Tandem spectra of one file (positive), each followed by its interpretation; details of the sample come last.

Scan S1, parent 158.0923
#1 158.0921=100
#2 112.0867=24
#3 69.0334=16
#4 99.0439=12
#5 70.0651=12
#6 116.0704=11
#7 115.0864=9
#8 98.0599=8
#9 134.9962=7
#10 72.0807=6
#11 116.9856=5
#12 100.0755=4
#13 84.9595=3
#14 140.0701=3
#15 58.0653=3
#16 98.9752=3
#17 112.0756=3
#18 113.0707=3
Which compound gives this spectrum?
Likely formula C6H11N3O2 ([M+H]+, ion C6H12N3O2+). (p = 0.87). Observed at 0.4 min.
Assigned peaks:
  58.0653 = C3H8N+
  69.0334 = C4H5O+
  70.0651 = C4H8N+
  72.0807 = C4H10N+
  98.0599 = C5H8NO+
  99.0439 = C5H7O2+
  100.0755 = C5H10NO+
  112.0867 = C5H10N3+
  113.0707 = C5H9N2O+
  115.0864 = C5H11N2O+
  116.0704 = C5H10NO2+
  158.0921 = precursor

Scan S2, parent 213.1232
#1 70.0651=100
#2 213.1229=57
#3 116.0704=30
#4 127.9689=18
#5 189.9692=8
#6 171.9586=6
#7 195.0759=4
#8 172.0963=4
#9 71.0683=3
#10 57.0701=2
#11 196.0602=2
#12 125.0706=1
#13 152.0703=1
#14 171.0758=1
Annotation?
Likely Pro-Pro, O=C(O)C1CCCN1C(=O)C1CCCN1 or a close isomer (C10H16N2O3, [M+H]+). Class: Carboxylic acids and derivatives. (p = 0.72). Observed at 0.4 min.
Chance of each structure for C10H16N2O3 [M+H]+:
  Pro-Pro, O=C(O)C1CCCN1C(=O)C1CCCN1: 0.72
  other: 0.28
Assigned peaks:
  70.0651 = C4H8N+
  116.0704 = C5H10NO2+
  172.0963 = C8H14NO3+
  213.1229 = precursor

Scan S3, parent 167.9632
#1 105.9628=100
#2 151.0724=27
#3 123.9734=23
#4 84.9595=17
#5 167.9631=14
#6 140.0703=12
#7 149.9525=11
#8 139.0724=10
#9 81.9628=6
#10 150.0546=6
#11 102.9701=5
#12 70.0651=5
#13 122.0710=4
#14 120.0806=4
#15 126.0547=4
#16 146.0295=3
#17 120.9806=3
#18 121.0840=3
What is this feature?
Precursor loses H2O to 149.9525, CO2 to 123.9734. Observed at 0.5 min.

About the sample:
Species: Alternaria
Mass spectrometer: Q Exactive
Method: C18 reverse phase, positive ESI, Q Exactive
Extract: ethyl acetate
Material: fungal culture extract
Time: 3 weeks
Dataset: Chemical and Genetic Fungal Diversity
Accession: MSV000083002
